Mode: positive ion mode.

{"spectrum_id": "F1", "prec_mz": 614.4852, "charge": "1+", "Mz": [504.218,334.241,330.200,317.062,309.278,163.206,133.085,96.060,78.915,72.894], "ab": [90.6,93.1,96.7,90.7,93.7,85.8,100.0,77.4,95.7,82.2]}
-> Ion formula probably C31H68NO10+. A better scan would help confirm this. Eluted at 691 s.

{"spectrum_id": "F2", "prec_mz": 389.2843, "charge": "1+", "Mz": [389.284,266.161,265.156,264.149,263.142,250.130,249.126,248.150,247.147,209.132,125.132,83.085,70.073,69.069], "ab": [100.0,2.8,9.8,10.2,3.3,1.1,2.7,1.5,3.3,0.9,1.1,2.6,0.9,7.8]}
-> Fragments with one fitting formula: 125.132 C9H17+, 83.085 C6H11+, 69.069 C5H9+. Eluted at 702 s.

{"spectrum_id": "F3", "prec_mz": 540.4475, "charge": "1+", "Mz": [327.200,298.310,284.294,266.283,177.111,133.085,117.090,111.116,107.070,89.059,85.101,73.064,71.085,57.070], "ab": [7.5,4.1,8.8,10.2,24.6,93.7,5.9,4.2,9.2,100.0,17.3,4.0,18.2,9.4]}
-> Tentatively CCCCCCCCCCCCCCOCCOCCOCCOCCOCCOCCOCCO or a related isomer (C28H58O8, [M+NH4]+). Likely class: Organooxygen compounds. Eluted at 713 s.
Structure candidates for C28H58O8 [M+NH4]+, most likely first: 33% CCCCCCCCCCCCCCOCCOCCOCCOCCOCCOCCOCCO | 67% not listed
Peak assignments: 57.070 C4H9+ | 71.085 C5H11+ | 73.064 C4H9O+ | 85.101 C6H13+ | 107.070 C4H11O3+ | 111.116 C8H15+ | 117.090 C6H13O2+ | 266.283 C18H36N+ | 284.294 C18H38NO+ | 327.200 C14H31O8+

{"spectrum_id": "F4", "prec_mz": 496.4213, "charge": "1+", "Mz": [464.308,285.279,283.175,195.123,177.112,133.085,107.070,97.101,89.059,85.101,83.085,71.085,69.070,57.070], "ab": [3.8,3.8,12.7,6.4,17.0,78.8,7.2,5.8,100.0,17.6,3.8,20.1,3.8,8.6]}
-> Tentatively 3,6,9,12,15,18-Hexaoxadotriacontan-1-ol, CCCCCCCCCCCCCCOCCOCCOCCOCCOCCOCCO or a related isomer (C26H54O7, [M+NH4]+). Eluted at 714 s.
Structure candidates for C26H54O7 [M+NH4]+, most likely first: 37% 3,6,9,12,15,18-Hexaoxadotriacontan-1-ol, CCCCCCCCCCCCCCOCCOCCOCCOCCOCCOCCO | 63% not listed
Peak assignments: 57.070 C4H9+ | 71.085 C5H11+ | 85.101 C6H13+ | 97.101 C7H13+ | 107.070 C4H11O3+ | 195.123 C8H19O5+ | 283.175 C12H27O7+

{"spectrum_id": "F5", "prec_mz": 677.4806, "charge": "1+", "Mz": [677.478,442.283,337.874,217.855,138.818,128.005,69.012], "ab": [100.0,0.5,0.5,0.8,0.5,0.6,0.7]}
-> Ion formula probably C34H70NaO11+. Another ion of the same compound would help confirm this. Eluted at 719 s.

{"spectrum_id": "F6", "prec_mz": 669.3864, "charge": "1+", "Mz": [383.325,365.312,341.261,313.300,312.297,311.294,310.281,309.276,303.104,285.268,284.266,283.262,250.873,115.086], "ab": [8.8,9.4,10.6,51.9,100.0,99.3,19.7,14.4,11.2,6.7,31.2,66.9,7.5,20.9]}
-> Fragments with one fitting formula: 115.086 C5H11N2O+. Eluted at 722 s.

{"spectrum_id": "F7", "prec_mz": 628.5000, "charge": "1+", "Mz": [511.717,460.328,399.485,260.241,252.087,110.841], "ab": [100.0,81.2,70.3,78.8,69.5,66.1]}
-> Composition C32H70NO10+; not identified further. A better scan would help confirm this. Eluted at 723 s.

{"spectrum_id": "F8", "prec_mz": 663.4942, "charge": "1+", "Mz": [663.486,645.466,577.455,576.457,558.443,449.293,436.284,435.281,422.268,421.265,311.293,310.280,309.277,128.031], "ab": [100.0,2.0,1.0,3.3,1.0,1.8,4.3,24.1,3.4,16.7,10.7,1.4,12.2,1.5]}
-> Tentatively Topostin D (D640), CCCCCCCCCCCCCC(CC(=O)NCC(=O)NC(CO)C(=O)O)OC(=O)CCCCCCCCCCCC(C)C or a related isomer (C36H68N2O7, [M+Na]+). A better scan would help confirm this. Eluted at 751 s.
Structure candidates for C36H68N2O7 [M+Na]+, most likely first: 27% CC(C)CCCCCCCCCCCC(=O)OC(CCCCCCCCCCC(C)C)CC(=O)NCC(=O)NC(CO)C(=O)O | 9% Topostin D (D640), CCCCCCCCCCCCCC(CC(=O)NCC(=O)NC(CO)C(=O)O)OC(=O)CCCCCCCCCCCC(C)C | 3% NAGlySer 15:0/16:0, CCCCCCCCCCCCCCC(=O)OC(CCCCCCCC)CCCCCCC(=O)NCC(=O)NC(CO)C(=O)O | 61% not listed
Peak assignments: 128.031 C3H7NNaO3+ | 309.277 C20H37O2+ | 311.293 C20H39O2+ | 421.265 C21H38N2NaO5+ | 435.281 C22H40N2NaO5+ | 576.457 C33H63NNaO5+ | 663.486 precursor

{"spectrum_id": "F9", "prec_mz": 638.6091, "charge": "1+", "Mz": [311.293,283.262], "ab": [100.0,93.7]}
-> Ion formula probably C40H80NO4+. Eluted at 757 s.
Peak assignments: 283.262 C18H35O2+ | 311.293 C20H39O2+

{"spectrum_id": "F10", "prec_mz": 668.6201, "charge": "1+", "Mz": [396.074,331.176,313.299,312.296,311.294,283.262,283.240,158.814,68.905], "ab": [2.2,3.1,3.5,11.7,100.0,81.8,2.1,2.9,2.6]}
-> Ion formula probably C41H82NO5+. A better scan would help confirm this. Eluted at 759 s.
Peak assignments: 283.262 C18H35O2+ | 311.294 C20H39O2+

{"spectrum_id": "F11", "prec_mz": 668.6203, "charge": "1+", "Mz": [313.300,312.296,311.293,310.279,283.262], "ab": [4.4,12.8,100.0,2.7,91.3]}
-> Ion formula probably C41H82NO5+. A better scan would help confirm this. Eluted at 760 s.
Peak assignments: 283.262 C18H35O2+ | 311.293 C20H39O2+

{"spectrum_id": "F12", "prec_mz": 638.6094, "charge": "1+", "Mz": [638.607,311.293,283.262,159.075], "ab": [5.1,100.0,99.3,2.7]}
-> Ion formula probably C40H80NO4+. A better scan would help confirm this. Eluted at 768 s.
Peak assignments: 283.262 C18H35O2+ | 311.293 C20H39O2+ | 638.607 precursor

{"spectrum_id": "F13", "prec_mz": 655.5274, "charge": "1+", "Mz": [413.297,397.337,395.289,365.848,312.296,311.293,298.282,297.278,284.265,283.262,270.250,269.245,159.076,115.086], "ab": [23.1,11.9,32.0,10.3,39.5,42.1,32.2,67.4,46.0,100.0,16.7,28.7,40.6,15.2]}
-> Tentatively CC(C)CCCCCCCCCCCC(=O)OC(CCCCCCCCCCCC(C)C)CC(=O)NCC(=O)NC(CO)C(=O)O or a related isomer (C37H70N2O7, [M+H]+). A better scan would help confirm this. Eluted at 769 s.
Structure candidates for C37H70N2O7 [M+H]+, most likely first: 26% CC(C)CCCCCCCCCCCC(=O)OC(CCCCCCCCCCCC(C)C)CC(=O)NCC(=O)NC(CO)C(=O)O | 6% NAGlySer 15:0/17:0, CCCCCCCCCCCCCCC(=O)OC(CCCCCCCC)CCCCCCCC(=O)NCC(=O)NC(CO)C(=O)O | 68% not listed
Peak assignments: 115.086 C5H11N2O+ | 159.076 C6H11N2O3+ | 283.262 C18H35O2+ | 297.278 C19H37O2+ | 311.293 C20H39O2+ | 395.289 C22H39N2O4+

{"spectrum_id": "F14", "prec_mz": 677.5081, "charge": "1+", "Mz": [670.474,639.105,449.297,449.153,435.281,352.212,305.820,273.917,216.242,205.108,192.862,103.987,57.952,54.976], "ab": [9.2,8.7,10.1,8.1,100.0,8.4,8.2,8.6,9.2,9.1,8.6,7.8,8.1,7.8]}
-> Ion C37H70N2NaO7+, likely [M+Na]+ of C37H70N2O7; structure open. A better scan would help confirm this. Eluted at 777 s.
Structure candidates for C37H70N2O7 [M+Na]+, most likely first: 43% CC(C)CCCCCCCCCCCC(=O)OC(CCCCCCCCCCCC(C)C)CC(=O)NCC(=O)NC(CO)C(=O)O | 6% NAGlySer 15:0/17:0, CCCCCCCCCCCCCCC(=O)OC(CCCCCCCC)CCCCCCCC(=O)NCC(=O)NC(CO)C(=O)O | 4% CCCC(C)CCCCCCCCCC(CC(=O)NCC(=O)NC(CO)C(=O)O)OC(=O)CCCCCCCCCCCC(C)C | 47% not listed
Peak assignments: 435.281 C22H40N2NaO5+ | 449.297 C23H42N2NaO5+

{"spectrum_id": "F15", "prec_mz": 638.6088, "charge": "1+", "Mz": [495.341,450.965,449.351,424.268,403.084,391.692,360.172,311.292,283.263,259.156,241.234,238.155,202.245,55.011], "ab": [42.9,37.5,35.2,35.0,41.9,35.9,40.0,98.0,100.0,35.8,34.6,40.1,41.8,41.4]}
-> Ion formula probably C40H80NO4+. Eluted at 781 s.

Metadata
Source given for the study: environmental samples
Acquired on: LTQ Orbitrap Elite
This injection: site: Tijuana River; latitude and longitude as deposited: 32.55 N, 117.08 W; material: seawater or river water; extract: PPL solid-phase extraction; method: LC-MS/MS positive mode, LTQ Orbitrap Elite; setting: river water (Tijuana River)
Study: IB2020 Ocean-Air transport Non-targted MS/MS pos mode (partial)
